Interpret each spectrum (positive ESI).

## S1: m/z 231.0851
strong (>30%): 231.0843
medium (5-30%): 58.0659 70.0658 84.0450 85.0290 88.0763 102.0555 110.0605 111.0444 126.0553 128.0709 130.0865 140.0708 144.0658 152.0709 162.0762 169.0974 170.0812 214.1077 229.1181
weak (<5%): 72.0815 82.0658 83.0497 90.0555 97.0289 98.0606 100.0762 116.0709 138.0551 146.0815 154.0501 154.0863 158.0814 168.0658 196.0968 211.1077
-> Fragments with one fitting formula: 111.0444 C6H7O2+, 110.0605 C6H8NO+, 102.0555 C4H8NO2+, 100.0762 C5H10NO+, 98.0606 C5H8NO+, 97.0289 C5H5O2+, 90.0555 C3H8NO2+, 88.0763 C4H10NO+, 85.0290 C4H5O2+, 84.0450 C4H6NO+, 83.0497 C5H7O+, 82.0658 C5H8N+, 72.0815 C4H10N+, 70.0658 C4H8N+, 58.0659 C3H8N+. Elutes at 1.3 min.

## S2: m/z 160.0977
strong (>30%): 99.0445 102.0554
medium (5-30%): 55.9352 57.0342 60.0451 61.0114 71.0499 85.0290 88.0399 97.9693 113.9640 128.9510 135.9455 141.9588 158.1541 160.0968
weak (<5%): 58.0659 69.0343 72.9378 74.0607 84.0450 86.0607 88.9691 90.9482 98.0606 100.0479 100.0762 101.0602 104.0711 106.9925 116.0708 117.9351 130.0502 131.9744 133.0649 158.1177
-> Tentative composition C7H14NO3+. Estimated probability 0.82. Elutes at 1.3 min.
Assigned peaks: m/z 57.0342 C3H5O+ | m/z 60.0451 C2H6NO+ | m/z 71.0499 C4H7O+ | m/z 85.0290 C4H5O2+ | m/z 88.0399 C3H6NO2+ | m/z 98.0606 C5H8NO+ | m/z 99.0445 C5H7O2+ | m/z 102.0554 C4H8NO2+ | m/z 160.0968 precursor

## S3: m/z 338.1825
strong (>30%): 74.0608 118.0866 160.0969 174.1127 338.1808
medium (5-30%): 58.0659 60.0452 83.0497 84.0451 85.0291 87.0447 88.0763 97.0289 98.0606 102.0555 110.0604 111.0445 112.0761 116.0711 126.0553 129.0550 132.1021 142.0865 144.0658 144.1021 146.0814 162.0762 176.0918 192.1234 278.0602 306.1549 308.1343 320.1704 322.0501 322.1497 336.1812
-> Tentative composition C14H28NO8+. This scan alone may not settle the call. Estimated probability 0.68. Elutes at 1.3 min.
Assigned peaks: m/z 58.0659 C3H8N+ | m/z 60.0452 C2H6NO+ | m/z 74.0608 C3H8NO+ | m/z 83.0497 C5H7O+ | m/z 84.0451 C4H6NO+ | m/z 85.0291 C4H5O2+ | m/z 87.0447 C4H7O2+ | m/z 88.0763 C4H10NO+ | m/z 97.0289 C5H5O2+ | m/z 98.0606 C5H8NO+ | m/z 102.0555 C4H8NO2+ | m/z 110.0604 C6H8NO+ | m/z 111.0445 C6H7O2+ | m/z 112.0761 C6H10NO+ | m/z 116.0711 C5H10NO2+ | m/z 118.0866 C5H12NO2+ | m/z 126.0553 C6H8NO2+ | m/z 129.0550 C6H9O3+ | m/z 132.1021 C6H14NO2+ | m/z 142.0865 C7H12NO2+ | m/z 144.0658 C6H10NO3+ | m/z 144.1021 C7H14NO2+ | m/z 146.0814 C6H12NO3+ | m/z 160.0969 C7H14NO3+ | m/z 162.0762 C6H12NO4+ | m/z 174.1127 C8H16NO3+ | m/z 176.0918 C7H14NO4+ | m/z 192.1234 C8H18NO4+ | m/z 306.1549 C13H24NO7+ | m/z 308.1343 C12H22NO8+ | m/z 320.1704 C14H26NO7+ | m/z 322.1497 C13H24NO8+ | m/z 338.1808 precursor

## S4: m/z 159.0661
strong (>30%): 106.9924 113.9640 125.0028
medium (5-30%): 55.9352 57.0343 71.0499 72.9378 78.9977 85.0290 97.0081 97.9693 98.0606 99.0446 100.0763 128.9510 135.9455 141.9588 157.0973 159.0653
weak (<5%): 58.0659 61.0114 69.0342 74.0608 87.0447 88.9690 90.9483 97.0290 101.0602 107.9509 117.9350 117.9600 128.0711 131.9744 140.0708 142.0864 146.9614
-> Tentative composition C7H11O4+. Another ion of the same compound would help confirm this. Much of the strong signal is not assigned to this ion. Elutes at 1.3 min.

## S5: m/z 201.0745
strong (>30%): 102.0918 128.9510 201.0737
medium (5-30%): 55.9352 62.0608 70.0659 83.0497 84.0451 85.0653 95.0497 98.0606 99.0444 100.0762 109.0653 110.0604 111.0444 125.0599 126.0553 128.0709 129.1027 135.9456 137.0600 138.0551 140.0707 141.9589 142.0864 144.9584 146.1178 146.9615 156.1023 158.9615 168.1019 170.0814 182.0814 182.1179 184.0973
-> Tentative composition C7H14NaO5+. The call may need more than this one scan. Much of the strong signal is not assigned to this ion. Elutes at 1.3 min.

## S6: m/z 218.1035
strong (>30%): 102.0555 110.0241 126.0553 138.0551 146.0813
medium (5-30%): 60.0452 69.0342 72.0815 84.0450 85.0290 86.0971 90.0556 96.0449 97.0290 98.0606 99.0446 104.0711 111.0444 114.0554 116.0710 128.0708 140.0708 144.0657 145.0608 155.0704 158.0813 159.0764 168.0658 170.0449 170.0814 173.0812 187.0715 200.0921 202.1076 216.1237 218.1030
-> Likely formula C9H15NO5 ([M+H]+, ion C9H16NO5+). Estimated probability 0.82. Elutes at 1.3 min.
Assigned peaks: m/z 60.0452 C2H6NO+ | m/z 69.0342 C4H5O+ | m/z 72.0815 C4H10N+ | m/z 84.0450 C4H6NO+ | m/z 85.0290 C4H5O2+ | m/z 86.0971 C5H12N+ | m/z 90.0556 C3H8NO2+ | m/z 96.0449 C5H6NO+ | m/z 97.0290 C5H5O2+ | m/z 98.0606 C5H8NO+ | m/z 99.0446 C5H7O2+ | m/z 102.0555 C4H8NO2+ | m/z 104.0711 C4H10NO2+ | m/z 110.0241 C5H4NO2+ | m/z 111.0444 C6H7O2+ | m/z 114.0554 C5H8NO2+ | m/z 116.0710 C5H10NO2+ | m/z 126.0553 C6H8NO2+ | m/z 128.0708 C6H10NO2+ | m/z 138.0551 C7H8NO2+ | m/z 140.0708 C7H10NO2+ | m/z 144.0657 C6H10NO3+ | m/z 146.0813 C6H12NO3+ | m/z 155.0704 C8H11O3+ | m/z 158.0813 C7H12NO3+ | m/z 168.0658 C8H10NO3+ | m/z 170.0449 C7H8NO4+ | m/z 170.0814 C8H12NO3+ | m/z 173.0812 C8H13O4+ | m/z 200.0921 C9H14NO4+ | m/z 218.1030 precursor

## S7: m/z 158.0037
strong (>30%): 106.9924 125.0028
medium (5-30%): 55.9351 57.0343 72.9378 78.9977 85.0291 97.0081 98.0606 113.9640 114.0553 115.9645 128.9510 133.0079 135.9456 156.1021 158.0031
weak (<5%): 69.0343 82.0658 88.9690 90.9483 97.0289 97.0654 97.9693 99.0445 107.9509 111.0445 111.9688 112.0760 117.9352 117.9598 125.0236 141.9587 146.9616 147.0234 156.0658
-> Fragments with one fitting formula: 85.0291 C4H5O2+. Elutes at 1.4 min.

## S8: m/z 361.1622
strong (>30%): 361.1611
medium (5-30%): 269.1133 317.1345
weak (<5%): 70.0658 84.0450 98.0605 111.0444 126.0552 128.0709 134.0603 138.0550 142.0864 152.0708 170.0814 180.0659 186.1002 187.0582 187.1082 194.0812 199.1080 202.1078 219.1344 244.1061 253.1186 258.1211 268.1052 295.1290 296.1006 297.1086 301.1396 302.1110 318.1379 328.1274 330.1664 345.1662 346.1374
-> Likely formula C15H24N2O8 ([M+H]+, ion C15H25N2O8+). Class: Carboxylic acids and derivatives. This scan alone may not settle the call. Estimated probability 0.82. Elutes at 1.4 min.
Assigned peaks: m/z 70.0658 C4H8N+ | m/z 84.0450 C4H6NO+ | m/z 98.0605 C5H8NO+ | m/z 111.0444 C6H7O2+ | m/z 126.0552 C6H8NO2+ | m/z 128.0709 C6H10NO2+ | m/z 134.0603 C8H8NO+ | m/z 138.0550 C7H8NO2+ | m/z 142.0864 C7H12NO2+ | m/z 152.0708 C8H10NO2+ | m/z 170.0814 C8H12NO3+ | m/z 180.0659 C9H10NO3+ | m/z 187.1082 C8H15N2O3+ | m/z 194.0812 C10H12NO3+ | m/z 199.1080 C9H15N2O3+ | m/z 202.1078 C9H16NO4+ | m/z 219.1344 C9H19N2O4+ | m/z 244.1061 C10H16N2O5+• | m/z 253.1186 C12H17N2O4+ | m/z 258.1211 C11H18N2O5+• | m/z 268.1052 C12H16N2O5+• | m/z 269.1133 C12H17N2O5+ | m/z 295.1290 C14H19N2O5+ | m/z 296.1006 C13H16N2O6+• | m/z 297.1086 C13H17N2O6+ | m/z 301.1396 C13H21N2O6+ | m/z 302.1110 C12H18N2O7+• | m/z 317.1345 C13H21N2O7+ | m/z 328.1274 C14H20N2O7+• | m/z 346.1374 C14H22N2O8+• | m/z 361.1611 precursor

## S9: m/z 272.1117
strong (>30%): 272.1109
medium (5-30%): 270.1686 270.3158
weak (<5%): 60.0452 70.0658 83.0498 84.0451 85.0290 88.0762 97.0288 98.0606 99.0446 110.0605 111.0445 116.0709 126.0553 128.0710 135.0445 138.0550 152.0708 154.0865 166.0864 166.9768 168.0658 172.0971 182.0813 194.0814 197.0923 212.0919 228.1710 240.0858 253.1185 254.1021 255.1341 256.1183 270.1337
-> The ion is C10H19NNaO6+. Another ion of the same compound would help confirm this. Elutes at 1.4 min.

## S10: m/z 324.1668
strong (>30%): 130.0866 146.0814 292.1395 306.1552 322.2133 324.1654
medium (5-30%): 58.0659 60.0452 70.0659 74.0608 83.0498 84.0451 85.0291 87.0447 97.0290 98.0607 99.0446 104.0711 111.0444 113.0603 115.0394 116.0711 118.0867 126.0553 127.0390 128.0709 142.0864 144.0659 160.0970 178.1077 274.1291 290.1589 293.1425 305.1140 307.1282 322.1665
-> Likely formula C13H25NO8 ([M+H]+, ion C13H26NO8+). Class: Organooxygen compounds. Estimated probability 0.98. Elutes at 1.4 min.
Assigned peaks: m/z 58.0659 C3H8N+ | m/z 60.0452 C2H6NO+ | m/z 70.0659 C4H8N+ | m/z 74.0608 C3H8NO+ | m/z 83.0498 C5H7O+ | m/z 84.0451 C4H6NO+ | m/z 85.0291 C4H5O2+ | m/z 87.0447 C4H7O2+ | m/z 97.0290 C5H5O2+ | m/z 98.0607 C5H8NO+ | m/z 99.0446 C5H7O2+ | m/z 104.0711 C4H10NO2+ | m/z 111.0444 C6H7O2+ | m/z 113.0603 C6H9O2+ | m/z 115.0394 C5H7O3+ | m/z 116.0711 C5H10NO2+ | m/z 118.0867 C5H12NO2+ | m/z 126.0553 C6H8NO2+ | m/z 127.0390 C6H7O3+ | m/z 128.0709 C6H10NO2+ | m/z 130.0866 C6H12NO2+ | m/z 142.0864 C7H12NO2+ | m/z 144.0659 C6H10NO3+ | m/z 146.0814 C6H12NO3+ | m/z 160.0970 C7H14NO3+ | m/z 178.1077 C7H16NO4+ | m/z 274.1291 C12H20NO6+ | m/z 292.1395 C12H22NO7+ | m/z 306.1552 C13H24NO7+ | m/z 324.1654 precursor

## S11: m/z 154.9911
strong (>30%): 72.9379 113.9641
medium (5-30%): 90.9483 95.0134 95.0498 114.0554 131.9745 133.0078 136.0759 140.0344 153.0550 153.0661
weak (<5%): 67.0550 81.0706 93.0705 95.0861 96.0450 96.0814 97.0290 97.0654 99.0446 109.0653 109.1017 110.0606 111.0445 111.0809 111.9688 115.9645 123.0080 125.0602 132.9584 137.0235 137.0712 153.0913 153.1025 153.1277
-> Likely iron adduct ion: FeC4H7N2O+. Estimated probability 0.96. Elutes at 1.4 min.

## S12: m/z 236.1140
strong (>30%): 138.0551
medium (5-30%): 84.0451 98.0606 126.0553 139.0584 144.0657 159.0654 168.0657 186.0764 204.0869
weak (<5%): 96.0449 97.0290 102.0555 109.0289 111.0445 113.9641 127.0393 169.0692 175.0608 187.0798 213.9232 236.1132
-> Likely Methyl 2-acetamido-2-deoxy-glucopyranoside, COC1OC(CO)C(O)C(O)C1NC(C)=O or a close isomer (C9H17NO6, [M+H]+). Class: Organooxygen compounds. Estimated probability 0.80. Elutes at 1.4 min.
Assigned peaks: m/z 84.0451 C4H6NO+ | m/z 98.0606 C5H8NO+ | m/z 126.0553 C6H8NO2+ | m/z 138.0551 C7H8NO2+ | m/z 144.0657 C6H10NO3+ | m/z 159.0654 C7H11O4+ | m/z 168.0657 C8H10NO3+ | m/z 186.0764 C8H12NO4+ | m/z 204.0869 C8H14NO5+ | m/z 236.1132 precursor
Chance of each structure for C9H17NO6 [M+H]+: Methyl 2-acetamido-2-deoxy-glucopyranoside, COC1OC(CO)C(O)C(O)C1NC(C)=O, p=0.28 | COC1OC(CO)C(O)C(NC(C)=O)C1O, p=0.04 | COC1OC(C(O)CO)C(O)C1NC(C)=O, p=0.03 | other, p=0.65

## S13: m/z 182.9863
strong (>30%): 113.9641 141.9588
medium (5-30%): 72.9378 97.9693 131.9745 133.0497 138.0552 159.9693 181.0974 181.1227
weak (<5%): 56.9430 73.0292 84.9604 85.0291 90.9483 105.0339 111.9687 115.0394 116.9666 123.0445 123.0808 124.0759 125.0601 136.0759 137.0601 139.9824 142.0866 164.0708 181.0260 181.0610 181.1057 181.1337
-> Likely inorganic or metal-containing ion. Estimated probability 0.80. Elutes at 1.4 min.

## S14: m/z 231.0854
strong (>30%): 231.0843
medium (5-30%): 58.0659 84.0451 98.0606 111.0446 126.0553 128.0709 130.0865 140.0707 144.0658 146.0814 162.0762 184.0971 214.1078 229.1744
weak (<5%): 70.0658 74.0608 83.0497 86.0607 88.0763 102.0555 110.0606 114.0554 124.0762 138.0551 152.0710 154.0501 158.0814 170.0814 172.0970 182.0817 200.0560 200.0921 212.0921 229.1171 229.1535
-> Fragments with one fitting formula: 124.0762 C7H10NO+, 114.0554 C5H8NO2+, 111.0446 C6H7O2+, 110.0606 C6H8NO+, 102.0555 C4H8NO2+, 98.0606 C5H8NO+, 88.0763 C4H10NO+, 86.0607 C4H8NO+, 84.0451 C4H6NO+, 83.0497 C5H7O+, 74.0608 C3H8NO+, 70.0658 C4H8N+, 58.0659 C3H8N+. Elutes at 1.4 min.

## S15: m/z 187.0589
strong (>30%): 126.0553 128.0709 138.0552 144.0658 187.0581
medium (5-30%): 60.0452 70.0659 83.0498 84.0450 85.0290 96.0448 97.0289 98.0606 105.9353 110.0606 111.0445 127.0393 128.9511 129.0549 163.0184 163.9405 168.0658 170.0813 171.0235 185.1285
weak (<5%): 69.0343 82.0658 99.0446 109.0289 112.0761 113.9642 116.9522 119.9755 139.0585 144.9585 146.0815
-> Tentative composition C6H12NaO5+. This scan alone may not settle the call. Much of the strong signal is not assigned to this ion. Elutes at 1.4 min.

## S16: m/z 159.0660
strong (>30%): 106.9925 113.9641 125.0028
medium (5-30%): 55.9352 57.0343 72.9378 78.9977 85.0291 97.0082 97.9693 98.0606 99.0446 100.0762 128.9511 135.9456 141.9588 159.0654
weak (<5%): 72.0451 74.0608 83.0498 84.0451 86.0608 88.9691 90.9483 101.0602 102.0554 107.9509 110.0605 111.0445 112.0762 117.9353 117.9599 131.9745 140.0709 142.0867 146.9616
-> Tentative composition C7H11O4+. Another ion of the same compound would help confirm this. Much of the strong signal is not assigned to this ion. Elutes at 1.4 min.

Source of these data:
Listed for the study as a whole: Synechococcus, environmental samples
Mass spectrometer: Q Exactive HF-X
Preparation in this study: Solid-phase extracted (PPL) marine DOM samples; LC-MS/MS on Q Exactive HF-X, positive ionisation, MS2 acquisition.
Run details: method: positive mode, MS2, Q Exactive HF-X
Study: DOM Interlab-LCMS 2021 - lab 18
Repository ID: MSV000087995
